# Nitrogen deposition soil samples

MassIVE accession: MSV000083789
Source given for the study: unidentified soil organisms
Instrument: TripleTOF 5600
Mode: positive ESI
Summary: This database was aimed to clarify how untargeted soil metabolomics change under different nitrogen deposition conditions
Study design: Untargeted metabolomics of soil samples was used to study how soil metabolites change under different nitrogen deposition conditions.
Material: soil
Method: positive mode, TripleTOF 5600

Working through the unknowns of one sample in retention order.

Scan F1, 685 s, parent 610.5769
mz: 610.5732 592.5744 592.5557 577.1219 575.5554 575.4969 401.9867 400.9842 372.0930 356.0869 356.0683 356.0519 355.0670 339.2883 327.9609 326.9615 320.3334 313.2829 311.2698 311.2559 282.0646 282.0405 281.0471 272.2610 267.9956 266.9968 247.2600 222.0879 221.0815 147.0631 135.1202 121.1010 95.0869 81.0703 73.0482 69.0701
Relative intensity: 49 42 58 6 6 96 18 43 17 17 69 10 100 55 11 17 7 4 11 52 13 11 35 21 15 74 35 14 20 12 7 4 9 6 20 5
Best ion formula, uncertain: C38H76NO4+. Much of the strong signal is not assigned to this ion.

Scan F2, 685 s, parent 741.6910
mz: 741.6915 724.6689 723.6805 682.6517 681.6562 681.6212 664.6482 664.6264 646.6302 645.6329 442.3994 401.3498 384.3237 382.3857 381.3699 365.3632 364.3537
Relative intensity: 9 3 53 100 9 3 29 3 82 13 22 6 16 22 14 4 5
Best ion formula, uncertain: C48H89N2O3+.
Annotated peaks: 646.6302 = C46H80N+; 681.6562 = C47H85O2+; 682.6517 = C46H84NO2+; 723.6805 = C48H87N2O2+; 741.6915 = C48H89N2O3+ precursor

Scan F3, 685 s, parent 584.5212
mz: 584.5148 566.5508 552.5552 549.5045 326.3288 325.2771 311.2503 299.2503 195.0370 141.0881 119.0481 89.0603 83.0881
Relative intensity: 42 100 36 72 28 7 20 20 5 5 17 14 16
Composition C35H70NO5+; not identified further. A better scan would help confirm this. Much of the strong signal is not assigned to this ion.

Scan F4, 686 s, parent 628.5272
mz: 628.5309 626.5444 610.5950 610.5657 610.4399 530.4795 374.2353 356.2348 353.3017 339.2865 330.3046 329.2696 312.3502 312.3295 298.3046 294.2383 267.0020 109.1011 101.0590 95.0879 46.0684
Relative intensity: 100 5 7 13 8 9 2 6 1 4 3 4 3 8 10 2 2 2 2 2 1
Best ion formula, uncertain: C38H71NNaO4+. Another ion of the same compound would help confirm this.

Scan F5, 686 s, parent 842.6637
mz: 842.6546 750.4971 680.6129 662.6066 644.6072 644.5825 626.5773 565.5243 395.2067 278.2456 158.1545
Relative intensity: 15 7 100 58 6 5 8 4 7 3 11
Likely the lipid HexCer 42:2;O4 (C48H91NO10, [M+H]+).
Annotated peaks: 158.1545 = C9H20NO+; 395.2067 = C21H31O7+; 644.5825 = C38H78NO6+; 662.6066 = C42H80NO4+; 680.6129 = C46H80O3+•

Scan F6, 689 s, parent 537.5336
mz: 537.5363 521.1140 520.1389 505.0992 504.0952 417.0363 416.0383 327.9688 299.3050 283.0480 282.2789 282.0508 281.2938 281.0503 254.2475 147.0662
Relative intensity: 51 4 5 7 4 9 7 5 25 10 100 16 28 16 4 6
[M+H]+ of C34H68N2O2; a weak lead is N-[2-(hexadecanoylamino)ethyl]hexadecanamide, CCCCCCCCCCCCCCCC(=O)NCCNC(=O)CCCCCCCCCCCCCCC or something close to it. A better scan would help confirm this.
Ranked candidates for C34H68N2O2 [M+H]+: N-[2-(hexadecanoylamino)ethyl]hexadecanamide, CCCCCCCCCCCCCCCC(=O)NCCNC(=O)CCCCCCCCCCCCCCC 0.67; 2-hexyl-N-[2-(2-hexyldecanoylamino)ethyl]decanamide, CCCCCCCCC(CCCCCC)C(=O)NCCNC(=O)C(CCCCCC)CCCCCCCC 0.04; other 0.29
Annotated peaks: 281.2938 = C18H37N2+; 282.2789 = C18H36NO+; 299.3050 = C18H39N2O+; 537.5363 = C34H69N2O2+ precursor

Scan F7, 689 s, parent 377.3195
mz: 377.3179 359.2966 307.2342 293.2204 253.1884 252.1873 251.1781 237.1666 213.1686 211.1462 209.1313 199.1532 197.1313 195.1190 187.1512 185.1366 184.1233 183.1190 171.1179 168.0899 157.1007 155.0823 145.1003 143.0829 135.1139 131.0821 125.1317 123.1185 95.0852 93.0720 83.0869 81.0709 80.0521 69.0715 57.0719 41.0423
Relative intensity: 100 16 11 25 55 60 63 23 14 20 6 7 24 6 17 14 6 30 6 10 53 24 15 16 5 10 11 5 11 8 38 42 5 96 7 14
Best ion formula, uncertain: C28H41+. A better scan would help confirm this.

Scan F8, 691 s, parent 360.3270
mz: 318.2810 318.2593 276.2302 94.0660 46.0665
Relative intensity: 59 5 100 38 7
Mass differences fit C3H6 to 318.2810. Fragments with one fitting formula: 94.0660 C6H8N+. Formula: undetermined. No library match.

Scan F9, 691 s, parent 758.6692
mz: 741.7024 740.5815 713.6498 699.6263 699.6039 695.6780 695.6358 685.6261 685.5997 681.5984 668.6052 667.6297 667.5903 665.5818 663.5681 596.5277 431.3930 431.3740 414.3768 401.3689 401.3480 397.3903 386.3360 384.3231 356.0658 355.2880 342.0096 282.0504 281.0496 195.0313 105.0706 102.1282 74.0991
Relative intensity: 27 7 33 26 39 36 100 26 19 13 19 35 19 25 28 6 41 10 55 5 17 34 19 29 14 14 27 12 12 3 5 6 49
Mass differences fit CH3NO to 713.6498. Fragments with one fitting formula: 105.0706 C8H9+, 102.1282 C6H16N+. Formula: undetermined. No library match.

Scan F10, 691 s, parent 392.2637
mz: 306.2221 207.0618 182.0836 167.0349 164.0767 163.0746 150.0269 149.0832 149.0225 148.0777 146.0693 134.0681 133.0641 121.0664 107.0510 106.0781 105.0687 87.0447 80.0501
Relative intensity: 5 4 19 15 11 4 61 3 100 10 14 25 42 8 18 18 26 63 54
Fragments with one fitting formula: 87.0447 C4H7O2+, 80.0501 C5H6N+. Formula: undetermined. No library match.

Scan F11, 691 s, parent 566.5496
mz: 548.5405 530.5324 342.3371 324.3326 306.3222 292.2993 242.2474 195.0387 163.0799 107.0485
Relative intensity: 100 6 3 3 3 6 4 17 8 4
Likely the lipid Cer 36:1;O2 (C36H71NO3, [M+H]+).
Annotated peaks: 242.2474 = C15H32NO+; 292.2993 = C20H38N+; 530.5324 = C36H68NO+; 548.5405 = C36H70NO2+

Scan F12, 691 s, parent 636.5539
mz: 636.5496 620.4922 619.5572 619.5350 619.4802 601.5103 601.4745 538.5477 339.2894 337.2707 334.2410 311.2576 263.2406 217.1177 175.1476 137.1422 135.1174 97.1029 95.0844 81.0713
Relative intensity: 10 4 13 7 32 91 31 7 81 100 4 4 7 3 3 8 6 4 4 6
Composition C39H74NO5+; not identified further. A better scan would help confirm this.

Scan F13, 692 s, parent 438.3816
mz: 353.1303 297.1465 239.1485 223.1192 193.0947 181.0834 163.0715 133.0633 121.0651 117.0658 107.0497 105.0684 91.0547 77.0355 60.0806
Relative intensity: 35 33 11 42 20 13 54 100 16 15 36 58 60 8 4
Fragments with one fitting formula: 117.0658 C4H9N2O2+, 107.0497 C7H7O+, 91.0547 C7H7+. Formula: undetermined. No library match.

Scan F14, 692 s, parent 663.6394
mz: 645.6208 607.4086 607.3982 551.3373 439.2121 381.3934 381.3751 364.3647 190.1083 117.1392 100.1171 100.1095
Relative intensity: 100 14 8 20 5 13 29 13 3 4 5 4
Best ion formula, uncertain: C42H83N2O3+. A better scan would help confirm this.

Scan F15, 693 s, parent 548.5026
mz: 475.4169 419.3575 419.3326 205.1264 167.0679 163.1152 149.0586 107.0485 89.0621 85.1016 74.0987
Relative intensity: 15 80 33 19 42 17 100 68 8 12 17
Composition C35H66NO3+; not identified further. A better scan would help confirm this.
